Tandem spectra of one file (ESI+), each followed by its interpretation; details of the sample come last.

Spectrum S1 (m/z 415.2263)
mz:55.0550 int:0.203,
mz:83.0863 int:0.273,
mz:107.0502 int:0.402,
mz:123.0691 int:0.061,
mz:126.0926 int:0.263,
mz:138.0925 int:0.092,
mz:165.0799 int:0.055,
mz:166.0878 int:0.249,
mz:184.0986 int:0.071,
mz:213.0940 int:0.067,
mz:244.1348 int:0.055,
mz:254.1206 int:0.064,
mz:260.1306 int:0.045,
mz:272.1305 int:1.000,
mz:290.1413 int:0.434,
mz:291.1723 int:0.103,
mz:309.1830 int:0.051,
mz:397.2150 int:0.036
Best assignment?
Tentative composition C23H31N2O5+. Confidence 0.82. Eluted at 5.1 min.
Annotated peaks: 309.1830: C16H25N2O4+ | 291.1723: C16H23N2O3+ | 290.1413: C16H20NO4+ | 272.1305: C16H18NO3+ | 260.1306: C15H18NO3+ | 254.1206: C16H16NO2+ | 244.1348: C15H18NO2+ | 213.0940: C14H13O2+ | 184.0986: C9H14NO3+ | 166.0878: C9H12NO2+ | 138.0925: C8H12NO+ | 126.0926: C7H12NO+ | 107.0502: C7H7O+ | 83.0863: C6H11+ | 55.0550: C4H7+

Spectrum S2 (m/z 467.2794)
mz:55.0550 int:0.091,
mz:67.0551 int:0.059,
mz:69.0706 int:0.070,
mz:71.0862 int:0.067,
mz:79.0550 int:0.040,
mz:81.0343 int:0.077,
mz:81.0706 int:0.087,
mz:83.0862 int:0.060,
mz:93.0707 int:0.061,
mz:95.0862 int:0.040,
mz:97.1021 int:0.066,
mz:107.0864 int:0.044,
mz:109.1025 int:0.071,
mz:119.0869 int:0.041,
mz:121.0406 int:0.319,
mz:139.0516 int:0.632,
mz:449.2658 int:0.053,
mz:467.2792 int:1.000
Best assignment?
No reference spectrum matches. Tentative formulas, best first: C24H39N2O7+ (score 0.48, explains 100%). Small ions: 119.0869 C9H11+, 109.1025 C8H13+, 107.0864 C8H11+, 97.1021 C7H13+, 95.0862 C7H11+, 93.0707 C7H9+, 83.0862 C6H11+, 81.0706 C6H9+, 79.0550 C6H7+, 71.0862 C5H11+, 69.0706 C5H9+, 67.0551 C5H7+, 55.0550 C4H7+. Eluted at 5.2 min.

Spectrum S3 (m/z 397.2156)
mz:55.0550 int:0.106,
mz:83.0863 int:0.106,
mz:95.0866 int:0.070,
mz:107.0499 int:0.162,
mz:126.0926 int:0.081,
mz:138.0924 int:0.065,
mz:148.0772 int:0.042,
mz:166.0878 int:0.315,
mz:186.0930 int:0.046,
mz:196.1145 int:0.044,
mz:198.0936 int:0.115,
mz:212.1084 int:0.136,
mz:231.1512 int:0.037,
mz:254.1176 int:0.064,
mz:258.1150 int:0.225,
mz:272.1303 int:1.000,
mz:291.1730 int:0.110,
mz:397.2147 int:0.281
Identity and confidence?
The ion is C23H29N2O4+. This scan alone may not settle the call. Confidence 0.96. Eluted at 5.2 min.
Annotated peaks: 397.2147: C23H29N2O4+ precursor | 291.1730: C16H23N2O3+ | 272.1303: C16H18NO3+ | 258.1150: C15H16NO3+ | 254.1176: C16H16NO2+ | 212.1084: C14H14NO+ | 198.0936: C13H12NO+ | 196.1145: C14H14N+ | 186.0930: C12H12NO+ | 166.0878: C9H12NO2+ | 148.0772: C9H10NO+ | 138.0924: C8H12NO+ | 126.0926: C7H12NO+ | 107.0499: C7H7O+ | 95.0866: C7H11+ | 83.0863: C6H11+ | 55.0550: C4H7+

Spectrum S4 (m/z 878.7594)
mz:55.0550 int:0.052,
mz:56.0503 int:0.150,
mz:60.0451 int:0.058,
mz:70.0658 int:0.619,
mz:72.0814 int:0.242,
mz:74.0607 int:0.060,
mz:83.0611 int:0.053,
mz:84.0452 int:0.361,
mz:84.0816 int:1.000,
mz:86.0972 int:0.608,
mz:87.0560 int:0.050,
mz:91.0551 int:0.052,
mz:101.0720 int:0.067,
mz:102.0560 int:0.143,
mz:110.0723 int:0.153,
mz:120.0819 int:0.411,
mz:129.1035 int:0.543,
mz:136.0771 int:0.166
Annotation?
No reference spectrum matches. No formula scored well. Small ions: 120.0819 C8H10N+, 102.0560 C4H8NO2+, 101.0720 C4H9N2O+, 91.0551 C7H7+, 87.0560 C3H7N2O+, 86.0972 C5H12N+, 84.0816 C5H10N+, 84.0452 C4H6NO+, 83.0611 C4H7N2+, 74.0607 C3H8NO+, 72.0814 C4H10N+, 70.0658 C4H8N+, 60.0451 C2H6NO+, 56.0503 C3H6N+, 55.0550 C4H7+. Possible markers: 120.0819 (phenylalanine immonium), 86.0972 (leucine or isoleucine immonium), 84.0816 (lysine or pipecolate immonium). Eluted at 5.2 min.

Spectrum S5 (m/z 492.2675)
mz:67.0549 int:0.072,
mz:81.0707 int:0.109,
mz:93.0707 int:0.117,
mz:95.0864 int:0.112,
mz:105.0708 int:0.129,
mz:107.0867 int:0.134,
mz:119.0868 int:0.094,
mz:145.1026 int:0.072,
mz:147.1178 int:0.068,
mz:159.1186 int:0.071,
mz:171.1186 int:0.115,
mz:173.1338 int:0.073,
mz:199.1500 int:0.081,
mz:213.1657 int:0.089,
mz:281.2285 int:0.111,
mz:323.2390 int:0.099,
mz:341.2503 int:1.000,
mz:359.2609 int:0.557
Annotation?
Tentative composition C23H42NO8S+. This ion alone may not settle the call. Eluted at 5.2 min.

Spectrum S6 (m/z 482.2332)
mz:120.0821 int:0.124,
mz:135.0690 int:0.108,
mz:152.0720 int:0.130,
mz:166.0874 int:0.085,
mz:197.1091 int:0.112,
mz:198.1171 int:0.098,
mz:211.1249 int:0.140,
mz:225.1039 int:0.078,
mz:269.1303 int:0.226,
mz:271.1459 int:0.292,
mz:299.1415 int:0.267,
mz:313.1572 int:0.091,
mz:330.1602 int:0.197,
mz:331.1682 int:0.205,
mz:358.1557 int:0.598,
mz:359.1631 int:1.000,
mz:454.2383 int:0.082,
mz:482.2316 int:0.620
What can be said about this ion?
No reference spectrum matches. Tentative formulas, best first: C24H37NO7P+ (score 0.10, explains 100%). Small ions: 120.0821 C8H10N+. Eluted at 5.2 min.

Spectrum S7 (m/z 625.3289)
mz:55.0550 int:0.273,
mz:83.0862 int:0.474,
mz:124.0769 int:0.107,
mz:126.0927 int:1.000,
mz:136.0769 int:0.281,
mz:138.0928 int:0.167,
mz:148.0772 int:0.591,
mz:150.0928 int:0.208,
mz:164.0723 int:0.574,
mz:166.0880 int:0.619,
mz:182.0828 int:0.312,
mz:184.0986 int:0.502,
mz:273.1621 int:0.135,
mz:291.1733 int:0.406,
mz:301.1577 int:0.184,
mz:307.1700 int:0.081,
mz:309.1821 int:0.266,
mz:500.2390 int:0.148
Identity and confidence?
Tentative composition C33H45N4O8+. Confidence 0.74. Eluted at 5.2 min.
Annotated peaks: 301.1577: C17H21N2O3+ | 291.1733: C16H23N2O3+ | 273.1621: C16H21N2O2+ | 184.0986: C9H14NO3+ | 182.0828: C9H12NO3+ | 166.0880: C9H12NO2+ | 164.0723: C9H10NO2+ | 150.0928: C9H12NO+ | 148.0772: C9H10NO+ | 138.0928: C8H12NO+ | 136.0769: C8H10NO+ | 126.0927: C7H12NO+ | 124.0769: C7H10NO+ | 83.0862: C6H11+ | 55.0550: C4H7+

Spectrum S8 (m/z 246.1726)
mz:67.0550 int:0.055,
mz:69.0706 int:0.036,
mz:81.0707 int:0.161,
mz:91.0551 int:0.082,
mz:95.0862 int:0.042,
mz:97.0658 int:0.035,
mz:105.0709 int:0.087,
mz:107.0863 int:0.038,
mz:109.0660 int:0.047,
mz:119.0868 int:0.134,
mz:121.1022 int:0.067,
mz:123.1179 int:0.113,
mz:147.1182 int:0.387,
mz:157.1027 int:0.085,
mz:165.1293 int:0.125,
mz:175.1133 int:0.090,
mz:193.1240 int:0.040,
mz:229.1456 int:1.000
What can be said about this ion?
Likely the lipid FA 12:2;O2 (C12H20O4, [M+NH4]+). Confidence 0.71. Eluted at 5.2 min.
Annotated peaks: 229.1456: C12H21O4+ (NH3 lost) | 193.1240: C12H17O2+ (2 H2O + NH3 lost) | 175.1133: C12H15O+ (H9NO3 lost) | 165.1293: C11H17O+ (CH7NO3 lost) | 157.1027: C12H13+ (H11NO4 lost) | 147.1182: C11H15+ (CH9NO4 lost) | 123.1179: C9H15+ | 121.1022: C9H13+ | 119.0868: C9H11+ | 109.0660: C7H9O+ | 105.0709: C8H9+ | 95.0862: C7H11+ | 91.0551: C7H7+ | 81.0707: C6H9+ | 67.0550: C5H7+

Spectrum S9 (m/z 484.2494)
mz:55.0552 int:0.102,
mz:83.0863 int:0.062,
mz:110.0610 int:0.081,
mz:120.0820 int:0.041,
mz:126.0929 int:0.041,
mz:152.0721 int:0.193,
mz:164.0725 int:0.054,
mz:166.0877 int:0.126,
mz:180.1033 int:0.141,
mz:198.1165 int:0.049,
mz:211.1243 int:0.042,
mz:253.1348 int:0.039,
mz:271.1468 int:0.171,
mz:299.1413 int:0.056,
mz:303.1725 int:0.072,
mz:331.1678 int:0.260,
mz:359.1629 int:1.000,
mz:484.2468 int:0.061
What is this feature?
C26H34N3O6+; most likely C26H33N3O6 as [M+H]+. No structure assigned. Likely class: Tetrapyrroles and derivatives. Confidence 0.87. Eluted at 5.3 min.
Annotated peaks: 484.2468: C26H34N3O6+ precursor | 359.1629: C19H23N2O5+ | 331.1678: C18H23N2O4+ | 303.1725: C17H23N2O3+ | 299.1413: C17H19N2O3+ | 271.1468: C16H19N2O2+ | 211.1243: C14H15N2+ | 180.1033: C10H14NO2+ | 166.0877: C9H12NO2+ | 164.0725: C9H10NO2+ | 152.0721: C8H10NO2+ | 126.0929: C7H12NO+ | 120.0820: C8H10N+ | 110.0610: C6H8NO+ | 83.0863: C6H11+ | 55.0552: C4H7+

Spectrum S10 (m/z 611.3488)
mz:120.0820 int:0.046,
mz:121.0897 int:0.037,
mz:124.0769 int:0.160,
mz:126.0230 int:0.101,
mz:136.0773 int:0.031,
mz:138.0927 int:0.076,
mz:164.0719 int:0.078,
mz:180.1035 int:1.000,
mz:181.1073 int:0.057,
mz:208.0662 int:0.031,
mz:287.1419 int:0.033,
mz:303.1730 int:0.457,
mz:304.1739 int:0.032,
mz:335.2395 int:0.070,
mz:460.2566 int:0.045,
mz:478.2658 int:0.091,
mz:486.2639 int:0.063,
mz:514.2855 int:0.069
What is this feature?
Tentative composition C33H47N4O7+. The call may need more than this one scan. Confidence 0.67. Eluted at 5.3 min.
Annotated peaks: 514.2855: C29H40NO7+ (C4H7N3 lost) | 335.2395: C24H31O+ | 303.1730: C17H23N2O3+ | 180.1035: C10H14NO2+ | 164.0719: C9H10NO2+ | 138.0927: C8H12NO+ | 124.0769: C7H10NO+ | 120.0820: C8H10N+

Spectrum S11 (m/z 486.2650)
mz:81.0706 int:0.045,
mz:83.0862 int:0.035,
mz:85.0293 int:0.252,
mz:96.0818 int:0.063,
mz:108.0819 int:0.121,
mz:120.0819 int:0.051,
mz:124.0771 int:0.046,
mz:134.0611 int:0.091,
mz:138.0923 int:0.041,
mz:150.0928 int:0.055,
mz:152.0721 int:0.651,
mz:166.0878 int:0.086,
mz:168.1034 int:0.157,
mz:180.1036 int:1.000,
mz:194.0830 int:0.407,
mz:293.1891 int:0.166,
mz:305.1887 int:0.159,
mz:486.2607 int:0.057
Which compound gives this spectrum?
C26H36N3O6+; most likely C26H35N3O6 as [M+H]+. No structure assigned. Confidence 0.77. Eluted at 5.3 min.
Possible structures for C26H35N3O6 [M+H]+ (probability): CCC1C(=O)NC(Cc2[nH]c(Cc3[nH]c(C=O)c(C)c3CCC(=O)O)c(CCC(=O)O)c2C)C1C (in silico), p=0.12 | not listed, p=0.88
Annotated peaks: 486.2607: C26H36N3O6+ precursor | 305.1887: C17H25N2O3+ | 293.1891: C16H25N2O3+ | 194.0830: C10H12NO3+ | 180.1036: C10H14NO2+ | 168.1034: C9H14NO2+ | 166.0878: C9H12NO2+ | 152.0721: C8H10NO2+ | 150.0928: C9H12NO+ | 138.0923: C8H12NO+ | 134.0611: C8H8NO+ | 124.0771: C7H10NO+ | 120.0819: C8H10N+ | 108.0819: C7H10N+ | 96.0818: C6H10N+ | 85.0293: C4H5O2+ | 81.0706: C6H9+

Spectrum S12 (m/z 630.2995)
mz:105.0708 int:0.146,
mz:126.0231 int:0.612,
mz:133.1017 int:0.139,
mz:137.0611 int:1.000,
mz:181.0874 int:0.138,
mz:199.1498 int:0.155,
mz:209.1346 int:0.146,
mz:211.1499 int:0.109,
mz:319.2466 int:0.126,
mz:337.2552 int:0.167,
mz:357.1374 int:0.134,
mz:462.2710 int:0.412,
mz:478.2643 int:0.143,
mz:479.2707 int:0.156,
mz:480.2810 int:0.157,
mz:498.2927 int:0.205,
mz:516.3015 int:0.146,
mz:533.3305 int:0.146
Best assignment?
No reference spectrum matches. No formula scored well. Small ions: 105.0708 C8H9+. Eluted at 5.3 min.

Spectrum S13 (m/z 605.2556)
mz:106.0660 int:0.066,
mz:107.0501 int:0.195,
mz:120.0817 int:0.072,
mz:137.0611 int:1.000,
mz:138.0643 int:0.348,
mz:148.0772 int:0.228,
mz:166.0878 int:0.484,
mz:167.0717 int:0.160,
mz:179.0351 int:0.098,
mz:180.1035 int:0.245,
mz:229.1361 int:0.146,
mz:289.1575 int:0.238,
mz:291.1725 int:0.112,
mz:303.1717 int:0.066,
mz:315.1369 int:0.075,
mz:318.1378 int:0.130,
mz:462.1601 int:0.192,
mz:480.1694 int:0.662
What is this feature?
Tentative composition C33H37N2O9+. Confidence 0.56. Eluted at 5.3 min.
Possible structures for C33H36N2O9 [M+H]+ (probability): COc1ccc(CN(CC(=O)O)C(=O)C(CC(=O)OC(C)(C)C)NC(=O)OCC2c3ccccc3-c3ccccc32)c(O)c1, p=0.40 | not listed, p=0.60
Annotated peaks: 480.1694: C26H26NO8+ | 462.1601: C26H24NO7+ | 318.1378: C17H20NO5+ | 315.1369: C17H19N2O4+ | 303.1717: C17H23N2O3+ | 291.1725: C16H23N2O3+ | 289.1575: C16H21N2O3+ | 229.1361: C14H17N2O+ | 180.1035: C10H14NO2+ | 179.0351: C9H7O4+ | 167.0717: C9H11O3+ | 166.0878: C9H12NO2+ | 148.0772: C9H10NO+ | 137.0611: C8H9O2+ | 120.0817: C8H10N+ | 107.0501: C7H7O+ | 106.0660: C7H8N+

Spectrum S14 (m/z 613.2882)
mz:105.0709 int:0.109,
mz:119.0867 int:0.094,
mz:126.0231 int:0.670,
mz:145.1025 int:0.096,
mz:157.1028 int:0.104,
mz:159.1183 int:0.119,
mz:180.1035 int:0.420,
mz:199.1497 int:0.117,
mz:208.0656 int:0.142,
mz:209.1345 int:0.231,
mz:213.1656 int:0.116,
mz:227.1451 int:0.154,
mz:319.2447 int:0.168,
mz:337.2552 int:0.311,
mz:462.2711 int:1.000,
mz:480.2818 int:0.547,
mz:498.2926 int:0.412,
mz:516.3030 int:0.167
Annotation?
Tentatively 3-Sulfocholyltaurine, CC(CCC(=O)NCCS(=O)(=O)O)C1CCC2C3C(O)CC4CC(OS(=O)(=O)O)CCC4(C)C3CC(O)C12C or a related isomer (C26H45NO10S2, [M+NH4]+). Likely class: Steroids and steroid derivatives. Confidence 0.52. Eluted at 5.4 min.
Possible structures for C26H45NO10S2 [M+NH4]+ (probability): 3-Sulfocholyltaurine, CC(CCC(=O)NCCS(=O)(=O)O)C1CCC2C3C(O)CC4CC(OS(=O)(=O)O)CCC4(C)C3CC(O)C12C, p=0.26 | CC(CCC(=O)NCCS(=O)(=O)O)C1CCC2C3C(OS(=O)(=O)O)CC4CC(O)CCC4(C)C3CC(O)C12C, p=0.16 | not listed, p=0.58
Annotated peaks: 516.3030: C26H46NO7S+ (H3NO3S lost) | 498.2926: C23H48NO6S2+ | 227.1451: C16H19O+ | 213.1656: C16H21+ | 208.0656: C7H14NO4S+ | 199.1497: C15H19+ | 180.1035: C10H14NO2+ | 159.1183: C12H15+ | 157.1028: C12H13+ | 145.1025: C11H13+ | 126.0231: C2H8NO3S+ | 119.0867: C9H11+ | 105.0709: C8H9+

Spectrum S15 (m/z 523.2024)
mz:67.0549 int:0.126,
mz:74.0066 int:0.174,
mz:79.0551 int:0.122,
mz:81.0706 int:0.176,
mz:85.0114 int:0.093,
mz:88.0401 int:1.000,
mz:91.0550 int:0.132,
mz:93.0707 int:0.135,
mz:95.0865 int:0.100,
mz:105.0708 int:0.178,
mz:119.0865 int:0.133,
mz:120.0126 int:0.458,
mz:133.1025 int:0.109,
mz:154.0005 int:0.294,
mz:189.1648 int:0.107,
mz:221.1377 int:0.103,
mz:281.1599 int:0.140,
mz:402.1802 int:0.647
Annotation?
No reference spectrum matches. No formula scored well. Small ions: 133.1025 C10H13+, 119.0865 C9H11+, 105.0708 C8H9+, 95.0865 C7H11+, 93.0707 C7H9+, 91.0550 C7H7+, 88.0401 C3H6NO2+, 81.0706 C6H9+, 79.0551 C6H7+, 67.0549 C5H7+. Eluted at 5.4 min.

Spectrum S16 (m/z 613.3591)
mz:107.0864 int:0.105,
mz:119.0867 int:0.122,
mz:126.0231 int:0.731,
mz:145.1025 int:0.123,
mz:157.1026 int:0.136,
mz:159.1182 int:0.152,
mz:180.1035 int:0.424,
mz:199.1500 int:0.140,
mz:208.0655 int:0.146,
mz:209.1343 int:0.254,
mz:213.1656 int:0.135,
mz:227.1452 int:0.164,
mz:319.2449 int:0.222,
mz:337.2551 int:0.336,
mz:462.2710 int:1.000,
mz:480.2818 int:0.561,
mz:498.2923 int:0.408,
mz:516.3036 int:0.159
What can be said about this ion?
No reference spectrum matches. No formula scored well. Small ions: 159.1182 C12H15+, 157.1026 C12H13+, 145.1025 C11H13+, 119.0867 C9H11+, 107.0864 C8H11+. Eluted at 5.4 min.

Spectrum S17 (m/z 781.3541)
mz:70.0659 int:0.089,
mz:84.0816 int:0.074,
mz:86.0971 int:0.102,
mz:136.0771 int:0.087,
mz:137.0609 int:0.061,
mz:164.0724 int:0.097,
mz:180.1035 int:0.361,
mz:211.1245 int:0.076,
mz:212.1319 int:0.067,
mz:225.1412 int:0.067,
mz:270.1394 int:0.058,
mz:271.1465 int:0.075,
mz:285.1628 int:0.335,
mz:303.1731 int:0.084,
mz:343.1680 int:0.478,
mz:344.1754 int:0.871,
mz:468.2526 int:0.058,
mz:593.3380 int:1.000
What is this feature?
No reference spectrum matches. No formula scored well. Small ions: 86.0971 C5H12N+, 84.0816 C5H10N+, 70.0659 C4H8N+. Eluted at 5.4 min.

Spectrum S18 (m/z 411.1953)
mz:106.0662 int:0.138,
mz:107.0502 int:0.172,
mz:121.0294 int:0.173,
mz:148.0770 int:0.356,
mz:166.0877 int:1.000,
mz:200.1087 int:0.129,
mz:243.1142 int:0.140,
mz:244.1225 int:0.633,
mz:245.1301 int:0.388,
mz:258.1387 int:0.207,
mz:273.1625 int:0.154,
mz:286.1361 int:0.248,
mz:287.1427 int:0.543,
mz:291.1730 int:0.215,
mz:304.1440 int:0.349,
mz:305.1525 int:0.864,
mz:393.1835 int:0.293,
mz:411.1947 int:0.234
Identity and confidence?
Tentative composition C23H27N2O5+. Confidence 0.85. Eluted at 5.4 min.
Annotated peaks: 411.1947: C23H27N2O5+ precursor | 393.1835: C23H25N2O4+ (H2O lost) | 305.1525: C16H21N2O4+ | 291.1730: C16H23N2O3+ | 287.1427: C16H19N2O3+ | 273.1625: C16H21N2O2+ | 245.1301: C14H17N2O2+ | 243.1142: C14H15N2O2+ | 200.1087: C13H14NO+ | 166.0877: C9H12NO2+ | 148.0770: C9H10NO+ | 121.0294: C7H5O2+ | 107.0502: C7H7O+ | 106.0662: C7H8N+

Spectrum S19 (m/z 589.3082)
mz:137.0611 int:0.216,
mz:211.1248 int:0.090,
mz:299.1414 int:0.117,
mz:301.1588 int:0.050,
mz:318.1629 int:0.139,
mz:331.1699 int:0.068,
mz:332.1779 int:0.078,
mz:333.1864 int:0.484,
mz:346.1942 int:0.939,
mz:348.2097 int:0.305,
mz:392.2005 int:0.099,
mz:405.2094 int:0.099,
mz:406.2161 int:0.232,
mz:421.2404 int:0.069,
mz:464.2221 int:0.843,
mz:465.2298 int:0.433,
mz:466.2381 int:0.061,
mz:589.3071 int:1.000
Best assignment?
C33H41N4O6+; most likely C33H40N4O6 as [M+H]+. No structure assigned. Likely class: Tetrapyrroles and derivatives. Confidence 0.85. Eluted at 5.5 min.
Possible structures for C33H40N4O6 [M+H]+ (probability): CC=C1C(=CC2=NC(=Cc3[nH]c(CC4NC(=O)C(CC)=C4C)c(C)c3CCC(=O)O)C(CCC(=O)O)=C2C)NC(=O)C1C (in silico), p=0.10 | not listed, p=0.90
Annotated peaks: 589.3071: C33H41N4O6+ precursor | 465.2298: C28H33O6+ | 406.2161: C24H28N3O3+ | 405.2094: C26H29O4+ | 392.2005: C23H26N3O3+ | 348.2097: C22H26N3O+ | 346.1942: C22H24N3O+ | 332.1779: C21H22N3O+ | 318.1629: C20H20N3O+ | 299.1414: C17H19N2O3+ | 211.1248: C14H15N2+ | 137.0611: C8H9O2+

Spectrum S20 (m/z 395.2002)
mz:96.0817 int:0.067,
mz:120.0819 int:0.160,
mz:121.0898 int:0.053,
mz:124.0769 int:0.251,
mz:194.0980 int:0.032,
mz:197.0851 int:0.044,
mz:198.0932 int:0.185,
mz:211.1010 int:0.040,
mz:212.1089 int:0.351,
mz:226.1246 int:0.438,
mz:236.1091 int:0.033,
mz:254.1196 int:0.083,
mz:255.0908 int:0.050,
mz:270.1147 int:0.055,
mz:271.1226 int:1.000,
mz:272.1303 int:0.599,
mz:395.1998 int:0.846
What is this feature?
C23H27N2O4+; most likely C23H26N2O4 as [M+H]+. No structure assigned. This scan alone may not settle the call. Confidence 0.74. Eluted at 5.5 min.
Annotated peaks: 395.1998: C23H27N2O4+ precursor | 272.1303: C16H18NO3+ | 270.1147: C16H16NO3+ | 254.1196: C16H16NO2+ | 226.1246: C15H16NO+ | 212.1089: C14H14NO+ | 198.0932: C13H12NO+ | 124.0769: C7H10NO+ | 120.0819: C8H10N+ | 96.0817: C6H10N+

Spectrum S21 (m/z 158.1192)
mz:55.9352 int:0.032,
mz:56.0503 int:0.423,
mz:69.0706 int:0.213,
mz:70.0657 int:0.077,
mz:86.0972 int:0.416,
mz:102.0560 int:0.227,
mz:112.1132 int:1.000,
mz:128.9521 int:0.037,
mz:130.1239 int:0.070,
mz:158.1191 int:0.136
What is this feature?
C8H16NO2+; most likely C8H15NO2 as [M+H]+. No structure assigned. Confidence 0.86. Eluted at 5.5 min.
Possible structures for C8H15NO2 [M+H]+ (probability): 2-(ethenylamino)-4-methylpentanoic acid, C=CNC(CC(C)C)C(=O)O, p=0.13 | 2-methyl-4-(2-methylpropyl)-1,3-oxazolidin-5-one, CC(C)CC1NC(C)OC1=O, p=0.04 | not listed, p=0.83
Annotated peaks: 158.1191: C8H16NO2+ precursor | 130.1239: C7H16NO+ (CO lost) | 112.1132: C7H14N+ (CH2O2 lost) | 102.0560: C4H8NO2+ (C4H8 lost) | 86.0972: C5H12N+ (C3H4O2 lost) | 70.0657: C4H8N+ (C4H8O2 lost) | 69.0706: C5H9+ (C3H7NO2 lost) | 56.0503: C3H6N+

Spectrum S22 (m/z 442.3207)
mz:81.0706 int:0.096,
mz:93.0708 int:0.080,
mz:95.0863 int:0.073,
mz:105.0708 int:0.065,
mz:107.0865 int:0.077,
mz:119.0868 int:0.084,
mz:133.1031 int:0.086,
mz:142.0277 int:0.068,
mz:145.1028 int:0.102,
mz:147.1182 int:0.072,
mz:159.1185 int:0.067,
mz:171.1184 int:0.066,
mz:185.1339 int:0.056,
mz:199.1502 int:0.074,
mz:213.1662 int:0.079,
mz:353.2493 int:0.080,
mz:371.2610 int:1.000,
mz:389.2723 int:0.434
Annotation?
Tentatively alpha-Phocaecholic acid, CC(CC(O)C(=O)O)C1CCC2C3C(O)CC4CC(O)CCC4(C)C3CC(O)C12C or a related isomer (C24H40O6, [M+NH4]+). Likely class: Steroids and steroid derivatives. Confidence 0.52. Eluted at 5.5 min.
Possible structures for C24H40O6 [M+NH4]+ (probability): alpha-Phocaecholic acid, CC(CC(O)C(=O)O)C1CCC2C3C(O)CC4CC(O)CCC4(C)C3CC(O)C12C, p=0.30 | CC(CC(O)C(=O)O)C1CC(O)C2C3C(O)CC4CC(O)CCC4(C)C3CCC12C, p=0.11 | 1b,3a,7b-Trihydroxy-5b-cholanoic acid, CC12CCC3C(C(O)CC4CC(O)CC(O)C43C)C1CCC2C(O)CCCC(=O)O, p=0.08 | CC(CCC(=O)O)C1CCC2C3C(O)CC4CC(O)CCC4(CO)C3CC(O)C12C, p=0.04 | CC(CCC(=O)O)C1(O)CCC2C3C(O)CC4CC(O)CCC4(C)C3CC(O)C21C, p=0.03 | not listed, p=0.44
Annotated peaks: 389.2723: C24H37O4+ (2 H2O + NH3 lost) | 371.2610: C24H35O3+ (H9NO3 lost) | 353.2493: C24H33O2+ (H11NO4 lost) | 213.1662: C16H21+ | 199.1502: C15H19+ | 185.1339: C14H17+ | 171.1184: C13H15+ | 159.1185: C12H15+ | 147.1182: C11H15+ | 145.1028: C11H13+ | 133.1031: C10H13+ | 119.0868: C9H11+ | 107.0865: C8H11+ | 105.0708: C8H9+ | 95.0863: C7H11+ | 93.0708: C7H9+ | 81.0706: C6H9+

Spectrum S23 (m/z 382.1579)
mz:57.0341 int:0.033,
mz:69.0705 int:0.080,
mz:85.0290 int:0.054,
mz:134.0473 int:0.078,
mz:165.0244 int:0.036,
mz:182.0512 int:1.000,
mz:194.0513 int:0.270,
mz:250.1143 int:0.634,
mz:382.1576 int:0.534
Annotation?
[M+H]+ of C16H23N5O4S, probably CSc1nc(NCC=C(C)C)c2ncn(C3OC(CO)C(O)C3O)c2n1. Likely class: Purine nucleosides. Confidence 0.78. Eluted at 5.5 min.
Possible structures for C16H23N5O4S [M+H]+ (probability): CSc1nc(NCC=C(C)C)c2ncn(C3OC(CO)C(O)C3O)c2n1, p=0.78 | not listed, p=0.22
Annotated peaks: 382.1576: C16H24N5O4S+ precursor | 250.1143: C11H16N5S+ (*n1cnc2c(NCC=C(C)C)nc(SC)nc21) | 85.0290: C4H5O2+ | 69.0705: C5H9+ (*CC=C(C)C)

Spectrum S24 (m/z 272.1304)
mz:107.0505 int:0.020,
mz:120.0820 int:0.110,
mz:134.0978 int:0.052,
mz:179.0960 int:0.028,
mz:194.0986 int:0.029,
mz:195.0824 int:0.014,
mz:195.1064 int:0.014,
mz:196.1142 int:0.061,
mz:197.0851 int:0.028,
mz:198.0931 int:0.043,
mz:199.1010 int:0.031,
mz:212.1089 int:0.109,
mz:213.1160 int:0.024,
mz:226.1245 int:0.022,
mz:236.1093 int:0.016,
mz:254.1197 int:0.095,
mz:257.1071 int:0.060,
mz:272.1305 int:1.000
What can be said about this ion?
The ion is C16H18NO3+. This scan alone may not settle the call. Confidence 0.97. Eluted at 5.5 min.
Annotated peaks: 272.1305: C16H18NO3+ precursor | 254.1197: C16H16NO2+ (H2O lost) | 236.1093: C16H14NO+ (2 H2O lost) | 226.1245: C15H16NO+ (CH2O2 lost) | 212.1089: C14H14NO+ (C2H4O2 lost) | 198.0931: C13H12NO+ (C3H6O2 lost) | 196.1142: C14H14N+ (C2H4O3 lost) | 195.0824: C14H11O+ (C2H7NO2 lost) | 194.0986: C14H12N+ (C2H6O3 lost) | 134.0978: C9H12N+ | 120.0820: C8H10N+ | 107.0505: C7H7O+

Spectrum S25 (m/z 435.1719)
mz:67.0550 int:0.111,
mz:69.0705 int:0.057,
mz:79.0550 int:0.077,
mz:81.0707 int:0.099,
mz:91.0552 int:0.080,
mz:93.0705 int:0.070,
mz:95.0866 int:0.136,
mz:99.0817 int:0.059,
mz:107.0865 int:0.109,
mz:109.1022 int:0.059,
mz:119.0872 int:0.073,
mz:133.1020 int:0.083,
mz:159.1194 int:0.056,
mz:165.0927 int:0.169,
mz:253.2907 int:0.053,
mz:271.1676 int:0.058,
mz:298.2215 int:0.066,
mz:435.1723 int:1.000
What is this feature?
Tentative composition C23H28KN2O4+. This ion alone may not settle the call. Confidence 0.52. Eluted at 5.6 min.
Annotated peaks: 435.1723: C23H28KN2O4+ precursor | 298.2215: C20H28NO+ | 271.1676: C13H23N2O4+ | 165.0927: C10H13O2+ | 159.1194: C12H15+ | 133.1020: C10H13+ | 119.0872: C9H11+ | 109.1022: C8H13+ | 107.0865: C8H11+ | 99.0817: C6H11O+ | 95.0866: C7H11+ | 93.0705: C7H9+ | 91.0552: C7H7+ | 81.0707: C6H9+ | 79.0550: C6H7+ | 69.0705: C5H9+ | 67.0550: C5H7+

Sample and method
Organism: Mus musculus
Acquired on: Q Exactive
Dataset: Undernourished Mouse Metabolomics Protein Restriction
